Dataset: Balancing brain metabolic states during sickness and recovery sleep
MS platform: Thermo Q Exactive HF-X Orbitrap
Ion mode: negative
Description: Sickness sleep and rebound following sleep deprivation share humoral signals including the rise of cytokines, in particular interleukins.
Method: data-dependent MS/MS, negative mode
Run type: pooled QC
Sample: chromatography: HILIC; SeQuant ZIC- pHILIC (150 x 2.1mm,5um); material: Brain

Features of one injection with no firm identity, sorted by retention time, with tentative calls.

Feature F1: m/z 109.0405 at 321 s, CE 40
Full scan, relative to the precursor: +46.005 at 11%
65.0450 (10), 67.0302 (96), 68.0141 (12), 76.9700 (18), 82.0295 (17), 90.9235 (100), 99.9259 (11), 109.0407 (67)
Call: Likely formula C5H6N2O ([M-H]-, ion C5H5N2O-).

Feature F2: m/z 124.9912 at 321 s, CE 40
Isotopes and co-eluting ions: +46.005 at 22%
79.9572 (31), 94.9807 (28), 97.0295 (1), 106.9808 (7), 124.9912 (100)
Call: [M-H]- of C2H6O4S, probably Isethionic acid, O=S(=O)(O)CCO. Class: Organic sulfonic acids and derivatives.
Candidates for C2H6O4S [M-H]-, with the chance of each: Isethionic acid, O=S(=O)(O)CCO (0.87); not listed (0.13)
Peak formulas, by exact mass: 124.9912 C2H5O4S- precursor; 106.9808 C2H3O3S- loss of H2O; 94.9807 CH3O3S- loss of CH2O

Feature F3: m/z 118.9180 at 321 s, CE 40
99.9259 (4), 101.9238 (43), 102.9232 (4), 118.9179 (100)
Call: Likely inorganic or metal-containing ion. The spectrum may be mixed.

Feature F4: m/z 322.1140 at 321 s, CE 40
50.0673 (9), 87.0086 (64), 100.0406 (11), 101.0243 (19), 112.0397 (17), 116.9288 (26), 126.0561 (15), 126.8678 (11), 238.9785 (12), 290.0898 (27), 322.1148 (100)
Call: Likely formula C12H21NO9 ([M-H]-, ion C12H20NO9-). Class: Organooxygen compounds.
Candidates for C12H21NO9 [M-H]-, with the chance of each: COC(=O)C1(O)CC(O)C(NC(C)=O)C(C(O)C(O)CO)O1 (0.28); COC1(C(=O)O)CC(O)C(NC(C)=O)C(C(O)C(O)CO)O1 (0.22); COC1CC(O)(C(=O)O)OC(C(O)C(O)CO)C1NC(C)=O (0.09); COC(CC(=O)C(=O)O)C(NC(C)=O)C(O)C(O)C(O)CO (0.06); CCC(=O)NC1C(O)CC(O)(C(=O)O)OC1C(O)C(O)CO (0.05); not listed (0.30)
Peak formulas, by exact mass: 322.1148 C12H20NO9- precursor; 126.0561 C6H8NO2- loss of C6H12O7; 112.0397 C5H6NO2-; 101.0243 C4H5O3-; 100.0406 C4H6NO2-; 87.0086 C3H3O3-

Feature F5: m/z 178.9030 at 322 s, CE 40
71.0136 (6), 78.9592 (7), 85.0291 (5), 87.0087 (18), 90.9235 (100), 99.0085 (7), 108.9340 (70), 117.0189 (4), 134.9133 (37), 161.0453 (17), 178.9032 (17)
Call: Likely inorganic or metal-containing ion.

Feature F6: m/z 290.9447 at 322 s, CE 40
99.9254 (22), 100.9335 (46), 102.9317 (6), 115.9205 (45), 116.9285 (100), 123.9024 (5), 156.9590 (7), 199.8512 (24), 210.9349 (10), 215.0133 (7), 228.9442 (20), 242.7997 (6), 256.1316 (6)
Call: Likely inorganic or metal-containing ion.

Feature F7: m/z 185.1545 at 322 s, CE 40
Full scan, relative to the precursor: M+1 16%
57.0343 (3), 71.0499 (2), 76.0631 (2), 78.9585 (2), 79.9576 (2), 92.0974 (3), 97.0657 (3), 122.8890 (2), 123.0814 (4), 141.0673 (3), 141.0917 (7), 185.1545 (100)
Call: Tentatively Undecanoic acid, CCCCCCCCCCC(=O)O or a related isomer (C11H22O2, [M-H]-).
Candidates for C11H22O2 [M-H]-, with the chance of each: Undecanoic acid, CCCCCCCCCCC(=O)O (0.69); not listed (0.31)
Peak formulas, by exact mass: 185.1545 C11H21O2- precursor; 141.0917 C8H13O2- loss of C3H8; 123.0814 C8H11O- loss of C3H10O; 97.0657 C6H9O- loss of C5H12O; 71.0499 C4H7O- loss of C7H14O; 57.0343 C3H5O- loss of C8H16O

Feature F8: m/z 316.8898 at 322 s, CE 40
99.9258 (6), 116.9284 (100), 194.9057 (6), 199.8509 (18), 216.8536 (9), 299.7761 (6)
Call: Likely inorganic or metal-containing ion. The spectrum may be mixed.

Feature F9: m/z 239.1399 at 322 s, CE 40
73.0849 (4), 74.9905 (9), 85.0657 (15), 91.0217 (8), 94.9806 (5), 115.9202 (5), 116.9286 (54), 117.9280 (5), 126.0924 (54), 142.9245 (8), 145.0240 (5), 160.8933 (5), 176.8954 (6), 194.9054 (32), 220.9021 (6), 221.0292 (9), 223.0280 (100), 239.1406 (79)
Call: Small ions: 126.0924 C7H12NO-, 85.0657 C5H9O-. Formula: undetermined. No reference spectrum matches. The spectrum may be mixed.

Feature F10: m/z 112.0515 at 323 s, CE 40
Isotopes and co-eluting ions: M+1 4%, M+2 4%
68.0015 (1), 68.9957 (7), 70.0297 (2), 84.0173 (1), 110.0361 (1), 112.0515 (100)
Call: The ion is C4H6N3O-.

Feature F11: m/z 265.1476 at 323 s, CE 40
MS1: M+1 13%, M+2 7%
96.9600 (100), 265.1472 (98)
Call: Likely formula C12H26O4S ([M-H]-, ion C12H25O4S-). Class: Organic sulfuric acids and derivatives.
Candidates for C12H26O4S [M-H]-, with the chance of each: Dodecyl sulfate, CCCCCCCCCCCCOS(=O)(=O)O (0.30); dodecan-5-yl hydrogen sulfate, CCCCCCCC(CCCC)OS(=O)(=O)O (0.04); dodecan-4-yl hydrogen sulfate, CCCCCCCCC(CCC)OS(=O)(=O)O (0.03); not listed (0.63)
Peak formulas, by exact mass: 265.1472 C12H25O4S- precursor; 96.9600 HO4S- loss of C12H24

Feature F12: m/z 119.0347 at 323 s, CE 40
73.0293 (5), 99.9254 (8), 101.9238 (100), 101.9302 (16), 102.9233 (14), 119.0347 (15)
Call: Likely inorganic or metal-containing ion. The spectrum may be mixed.

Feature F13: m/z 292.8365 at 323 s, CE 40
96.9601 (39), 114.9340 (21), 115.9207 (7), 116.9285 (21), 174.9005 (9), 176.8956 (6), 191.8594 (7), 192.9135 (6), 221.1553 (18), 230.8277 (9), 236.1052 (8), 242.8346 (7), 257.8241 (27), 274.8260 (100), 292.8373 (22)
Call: Likely inorganic or metal-containing ion.

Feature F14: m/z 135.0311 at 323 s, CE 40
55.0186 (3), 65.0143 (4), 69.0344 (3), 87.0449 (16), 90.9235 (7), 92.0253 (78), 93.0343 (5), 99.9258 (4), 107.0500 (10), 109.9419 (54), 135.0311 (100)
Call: The ion is C5H3N4O-. The spectrum may be mixed.

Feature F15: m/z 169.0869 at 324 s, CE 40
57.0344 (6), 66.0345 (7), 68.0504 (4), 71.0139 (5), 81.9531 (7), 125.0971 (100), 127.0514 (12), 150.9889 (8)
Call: Neutral losses: CO2 to 125.0971. Candidate ion formulas, none certain: C9H13O3- 0.58. Top candidate: [M-H]- of C9H14O3. Assuming C9H13O3-: fragments: 125.0971 C8H13O-, 71.0139 C3H3O2-, 57.0344 C3H5O-. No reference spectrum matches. The spectrum may be mixed.

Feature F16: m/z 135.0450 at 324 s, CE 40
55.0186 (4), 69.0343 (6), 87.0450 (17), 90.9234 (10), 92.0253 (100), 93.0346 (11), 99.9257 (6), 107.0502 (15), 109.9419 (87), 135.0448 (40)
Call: Likely formula C8H8O2 ([M-H]-, ion C8H7O2-). The spectrum may be mixed.

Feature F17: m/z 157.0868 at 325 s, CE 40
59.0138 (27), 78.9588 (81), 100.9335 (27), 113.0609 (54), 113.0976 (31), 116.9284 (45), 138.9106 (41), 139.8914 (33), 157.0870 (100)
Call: The ion is C8H13O3-. The spectrum may be mixed.

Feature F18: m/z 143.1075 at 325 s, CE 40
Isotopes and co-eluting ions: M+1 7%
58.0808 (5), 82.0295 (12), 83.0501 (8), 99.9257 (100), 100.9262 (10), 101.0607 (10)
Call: Likely formula C8H16O2 ([M-H]-, ion C8H15O2-). Much of the strong signal is not assigned to this ion.

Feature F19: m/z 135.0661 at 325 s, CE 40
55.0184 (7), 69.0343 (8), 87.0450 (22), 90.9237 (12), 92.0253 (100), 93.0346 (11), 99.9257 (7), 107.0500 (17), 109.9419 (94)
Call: The ion is C5H11O4-. The spectrum may be mixed.

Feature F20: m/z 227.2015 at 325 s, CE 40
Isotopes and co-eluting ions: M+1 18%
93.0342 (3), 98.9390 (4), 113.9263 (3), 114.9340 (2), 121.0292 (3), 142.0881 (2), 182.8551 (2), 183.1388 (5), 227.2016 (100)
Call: Likely formula C14H28O2 ([M-H]-, ion C14H27O2-).

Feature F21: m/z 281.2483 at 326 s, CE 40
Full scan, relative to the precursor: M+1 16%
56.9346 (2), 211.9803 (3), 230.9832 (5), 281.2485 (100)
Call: Likely formula C18H34O2 ([M-H]-, ion C18H33O2-).

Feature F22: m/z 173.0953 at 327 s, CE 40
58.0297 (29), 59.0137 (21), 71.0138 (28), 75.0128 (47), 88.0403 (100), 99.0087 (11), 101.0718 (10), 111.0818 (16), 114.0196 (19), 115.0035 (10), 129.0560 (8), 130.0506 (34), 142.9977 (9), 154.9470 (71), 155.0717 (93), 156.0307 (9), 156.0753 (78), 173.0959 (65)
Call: Small ions: 129.0560 C6H9O3-, 111.0818 C7H11O-. Formula: undetermined. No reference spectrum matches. The spectrum may be mixed.

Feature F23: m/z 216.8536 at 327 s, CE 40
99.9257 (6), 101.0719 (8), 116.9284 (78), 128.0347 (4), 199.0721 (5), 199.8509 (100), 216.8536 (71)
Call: Likely inorganic or metal-containing ion.

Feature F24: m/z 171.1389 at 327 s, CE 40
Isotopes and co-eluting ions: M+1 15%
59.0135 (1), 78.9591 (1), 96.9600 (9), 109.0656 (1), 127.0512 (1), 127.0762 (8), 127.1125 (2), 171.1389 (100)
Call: Likely formula C10H20O2 ([M-H]-, ion C10H19O2-).
Peak formulas, by exact mass: 171.1389 C10H19O2- precursor; 127.1125 C8H15O- loss of C2H4O; 127.0762 C7H11O2- loss of C3H8; 109.0656 C7H9O- loss of C3H10O; 59.0135 C2H3O2- loss of C8H16

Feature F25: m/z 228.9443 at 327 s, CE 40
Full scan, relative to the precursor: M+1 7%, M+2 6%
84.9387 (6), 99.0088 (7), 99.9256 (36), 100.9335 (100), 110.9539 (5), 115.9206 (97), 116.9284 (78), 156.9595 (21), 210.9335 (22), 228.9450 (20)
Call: Likely inorganic or metal-containing ion.
